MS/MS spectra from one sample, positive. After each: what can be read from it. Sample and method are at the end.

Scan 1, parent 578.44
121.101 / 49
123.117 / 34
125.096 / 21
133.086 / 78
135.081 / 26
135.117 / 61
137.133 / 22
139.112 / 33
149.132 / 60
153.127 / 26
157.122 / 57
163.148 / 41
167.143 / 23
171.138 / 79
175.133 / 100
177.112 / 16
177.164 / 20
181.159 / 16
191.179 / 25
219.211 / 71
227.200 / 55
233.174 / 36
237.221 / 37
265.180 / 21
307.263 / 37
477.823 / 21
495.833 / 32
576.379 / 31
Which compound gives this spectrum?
Fragments with one fitting formula: 149.132 C11H17+, 137.133 C10H17+, 135.117 C10H15+, 123.117 C9H15+, 121.101 C9H13+. RT = 28.6 min

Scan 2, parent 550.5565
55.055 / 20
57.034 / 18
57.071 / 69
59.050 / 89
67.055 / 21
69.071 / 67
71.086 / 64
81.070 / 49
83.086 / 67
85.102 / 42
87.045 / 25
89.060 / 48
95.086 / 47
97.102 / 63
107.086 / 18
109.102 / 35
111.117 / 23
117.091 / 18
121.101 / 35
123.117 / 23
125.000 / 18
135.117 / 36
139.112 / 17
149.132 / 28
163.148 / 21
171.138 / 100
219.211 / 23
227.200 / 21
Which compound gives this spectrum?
Fragments with one fitting formula: 163.148 C12H19+, 135.117 C10H15+, 123.117 C9H15+, 121.101 C9H13+, 117.091 C6H13O2+, 111.117 C8H15+, 109.102 C8H13+, 107.086 C8H11+, 97.102 C7H13+, 95.086 C7H11+, 89.060 C4H9O2+, 87.045 C4H7O2+, 85.102 C6H13+, 83.086 C6H11+, 81.070 C6H9+, 71.086 C5H11+, 69.071 C5H9+, 67.055 C5H7+, 59.050 C3H7O+, 57.071 C4H9+, 57.034 C3H5O+, 55.055 C4H7+. Commonly read as 89.060 (polyethylene glycol unit), though other structures fit. RT = 28.5 min

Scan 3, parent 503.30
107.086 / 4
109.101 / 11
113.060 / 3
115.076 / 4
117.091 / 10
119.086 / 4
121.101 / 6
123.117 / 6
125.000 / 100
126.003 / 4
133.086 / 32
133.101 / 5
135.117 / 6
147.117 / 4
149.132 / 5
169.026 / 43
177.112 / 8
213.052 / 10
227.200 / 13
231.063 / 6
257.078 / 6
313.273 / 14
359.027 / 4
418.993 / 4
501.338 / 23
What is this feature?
Fragments with one fitting formula: 135.117 C10H15+, 123.117 C9H15+, 121.101 C9H13+, 117.091 C6H13O2+, 109.101 C8H13+. RT = 28.5 min

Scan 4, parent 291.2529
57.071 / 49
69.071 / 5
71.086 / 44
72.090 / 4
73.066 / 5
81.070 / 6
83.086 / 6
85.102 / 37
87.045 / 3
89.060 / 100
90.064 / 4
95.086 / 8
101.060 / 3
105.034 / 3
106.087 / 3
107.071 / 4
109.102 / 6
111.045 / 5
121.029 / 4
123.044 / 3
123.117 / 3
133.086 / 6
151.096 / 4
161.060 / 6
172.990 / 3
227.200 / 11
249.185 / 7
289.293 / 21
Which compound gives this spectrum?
Fragments with one fitting formula: 89.060 C4H9O2+, 85.102 C6H13+, 83.086 C6H11+, 81.070 C6H9+, 71.086 C5H11+, 69.071 C5H9+, 57.071 C4H9+. Commonly read as 89.060 (polyethylene glycol unit), though other structures fit. RT = 28.6 min

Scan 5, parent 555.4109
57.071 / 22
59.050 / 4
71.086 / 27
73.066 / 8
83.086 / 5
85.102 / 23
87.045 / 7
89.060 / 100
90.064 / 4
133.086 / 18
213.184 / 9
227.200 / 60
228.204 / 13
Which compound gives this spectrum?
Fragments with one fitting formula: 89.060 C4H9O2+, 87.045 C4H7O2+, 85.102 C6H13+, 73.066 C4H9O+, 71.086 C5H11+, 57.071 C4H9+. Commonly read as 89.060 (polyethylene glycol unit), though other structures fit. RT = 28.6 min

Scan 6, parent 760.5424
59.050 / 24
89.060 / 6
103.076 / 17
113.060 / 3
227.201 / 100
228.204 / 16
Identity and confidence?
Fragments with one fitting formula: 103.076 C5H11O2+, 89.060 C4H9O2+, 59.050 C3H7O+. RT = 28.6 min

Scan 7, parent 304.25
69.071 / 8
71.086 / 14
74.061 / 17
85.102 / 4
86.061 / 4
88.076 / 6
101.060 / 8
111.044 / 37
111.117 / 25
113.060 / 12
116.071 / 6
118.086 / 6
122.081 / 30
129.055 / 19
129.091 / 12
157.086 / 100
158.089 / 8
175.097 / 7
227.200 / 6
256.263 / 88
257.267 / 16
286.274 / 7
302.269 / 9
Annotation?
Fragments with one fitting formula: 122.081 C4H12NO3+, 118.086 C5H12NO2+, 116.071 C5H10NO2+, 111.117 C8H15+, 101.060 C5H9O2+, 88.076 C4H10NO+, 74.061 C3H8NO+, 71.086 C5H11+, 69.071 C5H9+. RT = 28.6 min

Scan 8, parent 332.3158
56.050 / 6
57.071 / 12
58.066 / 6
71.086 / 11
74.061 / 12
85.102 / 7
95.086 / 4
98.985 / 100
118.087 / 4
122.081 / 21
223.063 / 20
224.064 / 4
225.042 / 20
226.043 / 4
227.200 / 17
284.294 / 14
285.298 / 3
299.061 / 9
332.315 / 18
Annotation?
Fragments with one fitting formula: 122.081 C4H12NO3+, 85.102 C6H13+, 74.061 C3H8NO+, 71.086 C5H11+, 58.066 C3H8N+, 57.071 C4H9+, 56.050 C3H6N+. RT = 28.6 min

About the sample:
Sample origin: Theonella swinhoei
Mass spectrometer: Q Exactive
Preparation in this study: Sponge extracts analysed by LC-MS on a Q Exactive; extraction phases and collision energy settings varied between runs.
Study: Theonella swinhoei (white chemotype)
